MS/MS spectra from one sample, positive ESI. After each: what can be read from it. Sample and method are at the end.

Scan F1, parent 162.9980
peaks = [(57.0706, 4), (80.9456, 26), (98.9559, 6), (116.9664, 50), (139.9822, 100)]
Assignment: Likely inorganic or metal-containing ion. (p = 0.80). tR 2.5 min.

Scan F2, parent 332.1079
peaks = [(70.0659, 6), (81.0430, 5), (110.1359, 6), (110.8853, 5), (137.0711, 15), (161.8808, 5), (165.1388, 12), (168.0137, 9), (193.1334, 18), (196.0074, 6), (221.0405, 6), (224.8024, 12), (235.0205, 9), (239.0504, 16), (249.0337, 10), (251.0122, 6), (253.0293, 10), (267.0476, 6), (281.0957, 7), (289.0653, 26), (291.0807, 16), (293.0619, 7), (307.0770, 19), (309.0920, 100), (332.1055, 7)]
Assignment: By mass alone: 137.0711 C7H9N2O+. No confident formula. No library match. tR 2.3 min.

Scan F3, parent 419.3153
peaks = [(57.0705, 47, "C4H9+"), (71.0861, 100, "C5H11+"), (77.0255, 6), (80.9806, 6), (85.1017, 53, "C6H13+"), (149.0234, 75, "C8H5O3+"), (224.7946, 21), (389.8109, 7)]
Assignment: Likely formula C26H42O4 ([M+H]+, ion C26H43O4+). Likely class: Benzene and substituted derivatives. (p = 0.96). tR 2.5 min.
Candidates for C26H42O4 [M+H]+, with the chance of each: Diisononyl phthalate, CC(C)CCCCCCOC(=O)c1ccccc1C(=O)OCCCCCCC(C)C (30%); Bis(3,5,5-trimethylhexyl) phthalate, CC(CCOC(=O)c1ccccc1C(=O)OCCC(C)CC(C)(C)C)CC(C)(C)C (5%); bis(2,4-dimethylheptyl) benzene-1,2-dicarboxylate, CCCC(C)CC(C)COC(=O)c1ccccc1C(=O)OCC(C)CC(C)CCC (3%); something else (62%)

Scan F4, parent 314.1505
peaks = [(169.0760, 11, "C11H9N2+"), (237.1018, 59, "C15H13N2O+"), (265.0969, 100, "C16H13N2O2+"), (279.1125, 24, "C17H15N2O2+"), (282.1235, 13, "C16H16N3O2+"), (282.9528, 4), (296.1393, 7, "C17H18N3O2+"), (303.3246, 6), (304.1206, 7)]
Assignment: Tentative composition C17H20N3O3+. (p = 0.73). tR 2.5 min.

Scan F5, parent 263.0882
peaks = [(111.0555, 14, "C5H7N2O+"), (139.0503, 5, "C6H7N2O2+"), (139.0863, 7, "C7H11N2O+"), (167.0814, 100, "C8H11N2O2+"), (215.0847, 34, "C9H15N2O2S+")]
Assignment: Tentatively 3,6-bis(2-methylsulfanylethyl)piperazine-2,5-dione, CSCCC1NC(=O)C(CCSC)NC1=O or a related isomer (C10H18N2O2S2, [M+H]+). (p = 0.68). tR 2.4 min.
Candidates for C10H18N2O2S2 [M+H]+, with the chance of each: 3,6-bis(2-methylsulfanylethyl)piperazine-2,5-dione, CSCCC1NC(=O)C(CCSC)NC1=O (68%); something else (32%)

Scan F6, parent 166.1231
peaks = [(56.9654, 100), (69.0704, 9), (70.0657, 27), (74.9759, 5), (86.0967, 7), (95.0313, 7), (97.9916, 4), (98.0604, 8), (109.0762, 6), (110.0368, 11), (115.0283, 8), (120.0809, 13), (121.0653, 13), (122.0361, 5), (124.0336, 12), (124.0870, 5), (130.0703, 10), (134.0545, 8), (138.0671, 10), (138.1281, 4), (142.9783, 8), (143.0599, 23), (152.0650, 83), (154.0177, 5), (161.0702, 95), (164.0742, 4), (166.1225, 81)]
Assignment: Precursor loses C2H7N to 121.0653, C2H6O to 120.0809. By mass alone: 124.0870 C6H10N3+, 121.0653 C8H9O+, 120.0809 C8H10N+, 109.0762 C6H9N2+, 98.0604 C5H8NO+, 86.0967 C5H12N+, 70.0657 C4H8N+, 69.0704 C5H9+. No confident formula. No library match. tR 2.3 min.

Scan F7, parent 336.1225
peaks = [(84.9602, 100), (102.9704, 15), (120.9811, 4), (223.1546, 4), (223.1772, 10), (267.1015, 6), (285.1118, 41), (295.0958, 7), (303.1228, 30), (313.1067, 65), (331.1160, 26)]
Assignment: Likely calcium adduct ion: CaC14H22N3O4+. (p = 0.66). tR 2.3 min.

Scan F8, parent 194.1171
peaks = [(58.0658, 5, "C3H8N+"), (121.0650, 100, "C8H9O+"), (135.0441, 13, "C8H7O2+"), (138.0916, 11, "C8H12NO+"), (141.9702, 5), (170.9730, 5), (194.1174, 35, "C11H16NO2+ (precursor)")]
Assignment: Likely formula C11H15NO2 ([M+H]+, ion C11H16NO2+). (p = 0.72). tR 2.2 min.

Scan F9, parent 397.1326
peaks = [(70.0657, 7, "C4H8N+"), (154.0938, 4), (213.0479, 46, "C12H9N2S+"), (214.0562, 8), (223.1794, 9), (227.0638, 10, "C13H11N2S+"), (255.0581, 40, "C14H11N2OS+"), (273.0679, 8), (278.9573, 5), (283.0529, 100, "C15H11N2O2S+"), (377.7398, 5), (379.1207, 8), (397.1320, 71, "C20H21N4O3S+ (precursor)")]
Assignment: Likely formula C20H20N4O3S ([M+H]+, ion C20H21N4O3S+). (p = 0.74). tR 2.5 min.

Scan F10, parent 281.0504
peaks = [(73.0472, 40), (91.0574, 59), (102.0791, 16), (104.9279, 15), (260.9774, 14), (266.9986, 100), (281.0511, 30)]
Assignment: Likely siloxane background ion. (p = 0.95). tR 2.5 min.

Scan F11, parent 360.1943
peaks = [(56.0502, 8, "C3H6N+"), (70.0657, 100, "C4H8N+"), (104.0532, 34, "C4H10NS+"), (111.9434, 4), (181.0988, 4), (201.1056, 6, "C9H17N2OS+"), (217.1334, 9, "C13H17N2O+"), (221.0118, 22), (229.1547, 62, "C11H21N2O3+"), (303.3206, 5), (337.0850, 10)]
Assignment: Likely formula C16H29N3O4S ([M+H]+, ion C16H30N3O4S+). (p = 0.87). tR 2.3 min.
Candidates for C16H29N3O4S [M+H]+, with the chance of each: Met-Pro-Leu, CSCCC(N)C(=O)N1CCCC1C(=O)NC(CC(C)C)C(=O)O (20%); Met-Pro-Ile, CCC(C)C(NC(=O)C1CCCN1C(=O)C(N)CCSC)C(=O)O (17%); something else (63%)

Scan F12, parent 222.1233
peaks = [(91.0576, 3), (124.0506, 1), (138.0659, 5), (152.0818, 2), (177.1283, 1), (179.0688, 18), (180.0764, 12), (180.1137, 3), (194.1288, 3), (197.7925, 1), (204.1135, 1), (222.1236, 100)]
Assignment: Precursor loses CO to 194.1288, C2H2O to 180.1137, C3H6 to 180.0764. Tentative formulas, best first: C11H16N3O2+ (82% of fragment height). If C11H16N3O2+: assigned ions: 204.1135 C11H14N3O+, 194.1288 C10H16N3O+, 180.1137 C9H14N3O+, 180.0764 C8H10N3O2+, 152.0818 C7H10N3O+, 138.0659 C6H8N3O+, 124.0506 C5H6N3O+. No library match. tR 2.4 min.

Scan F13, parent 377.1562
peaks = [(216.0879, 100, "C10H10N5O+ (*Cc1c(C)nc2n(C)c3nc[nH]c3c(=O)n12)"), (220.8624, 4), (345.1306, 18, "C15H17N6O4+"), (377.1566, 10, "C16H21N6O5+ (precursor)")]
Assignment: [M+H]+ of C16H20N6O5, probably COC(=O)NC(CCc1c(C)nc2n(C)c3nc[nH]c3c(=O)n12)C(=O)OC. (p = 0.74). tR 2.4 min.
Candidates for C16H20N6O5 [M+H]+, with the chance of each: COC(=O)NC(CCc1c(C)nc2n(C)c3nc[nH]c3c(=O)n12)C(=O)OC (74%); something else (26%)

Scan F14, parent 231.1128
peaks = [(56.0500, 15, "C3H6N+"), (58.0657, 7, "C3H8N+"), (89.9164, 5), (91.0546, 100, "C7H7+"), (94.0414, 4), (105.0701, 7, "C8H9+"), (109.0760, 10, "C6H9N2+"), (111.0557, 9, "C5H7N2O+"), (112.0632, 6), (120.0810, 26, "C8H10N+"), (121.0650, 37, "C8H9O+"), (137.0708, 37, "C7H9N2O+"), (140.0578, 10, "C6H8N2O2+•"), (158.0966, 11, "C11H12N+"), (175.1227, 10, "C11H15N2+"), (181.0966, 10, "C9H13N2O2+"), (185.0709, 10, "C11H9N2O+"), (186.0904, 8), (203.1180, 76, "C12H15N2O+"), (213.1387, 5), (231.1119, 29, "C13H15N2O2+ (precursor)")]
Assignment: Likely formula C13H14N2O2 ([M+H]+, ion C13H15N2O2+). (p = 0.72). tR 2.5 min.
Candidates for C13H14N2O2 [M+H]+, with the chance of each: 6-benzyl-4,7-diazaspiro[2.5]octane-5,8-dione, O=C1NC2(CC2)C(=O)NC1Cc1ccccc1 (11%); 3-benzyl-6-ethylidenepiperazine-2,5-dione, CC=C1NC(=O)C(Cc2ccccc2)NC1=O (in silico) (8%); Streptodiketopiperazine B, C=C1NC(=O)C(Cc2ccccc2)N(C)C1=O (3%); something else (78%)

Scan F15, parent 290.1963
peaks = [(57.0706, 14, "C4H9+"), (74.0970, 100, "C4H12N+"), (219.8654, 18)]
Assignment: Tentative composition C14H28NO5+. (p = 0.56). tR 2.5 min.

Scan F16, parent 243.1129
peaks = [(70.0658, 10, "C4H8N+"), (195.0916, 100, "C13H11N2+"), (215.1185, 16, "C13H15N2O+"), (220.9446, 9), (225.1020, 13, "C14H13N2O+"), (243.1127, 24, "C14H15N2O2+ (precursor)")]
Assignment: [M+H]+ of C14H14N2O2; best candidate, uncertain: Fusarindole C, OCCC(O)c1nccc2c1[nH]c1ccccc12. (p = 0.68). tR 2.3 min.
Candidates for C14H14N2O2 [M+H]+, with the chance of each: Fusarindole C, OCCC(O)c1nccc2c1[nH]c1ccccc12 (68%); something else (32%)

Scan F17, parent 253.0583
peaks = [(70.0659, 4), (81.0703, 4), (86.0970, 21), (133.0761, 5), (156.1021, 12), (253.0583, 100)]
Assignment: Composition C12H10N2NaO3+; not identified further. Another ion of the same compound would help confirm this. tR 2.4 min.

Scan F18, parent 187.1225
peaks = [(55.9350, 3), (56.9654, 15), (70.0658, 3, "C4H8N+"), (83.0610, 3, "C4H7N2+"), (83.0862, 3, "C6H11+"), (88.0218, 6), (105.0702, 66, "C8H9+"), (138.0673, 3), (143.0599, 6, "C9H7N2+"), (152.0651, 19), (161.0702, 21), (165.1387, 8), (166.1422, 3), (173.0803, 3), (187.1230, 100, "C12H15N2+ (precursor)")]
Assignment: Likely formula C12H14N2 ([M+H]+, ion C12H15N2+). A better scan would help confirm this. (p = 0.86). tR 2.4 min.

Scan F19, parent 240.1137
peaks = [(181.0759, 100, "C12H9N2+"), (198.1024, 10, "C12H12N3+"), (240.1128, 42, "C14H14N3O+ (precursor)")]
Assignment: Likely formula C14H13N3O ([M+H]+, ion C14H14N3O+). (p = 0.80). tR 2.2 min.

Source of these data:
Sample origin: Bacillus subtilis
MS platform: Q Exactive HF
Study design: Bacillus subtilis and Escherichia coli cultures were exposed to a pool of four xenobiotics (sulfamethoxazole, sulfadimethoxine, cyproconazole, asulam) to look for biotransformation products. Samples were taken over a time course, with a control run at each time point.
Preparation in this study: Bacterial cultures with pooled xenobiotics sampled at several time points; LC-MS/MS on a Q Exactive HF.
Method: Q Exactive HF
Time: time point 6
Project: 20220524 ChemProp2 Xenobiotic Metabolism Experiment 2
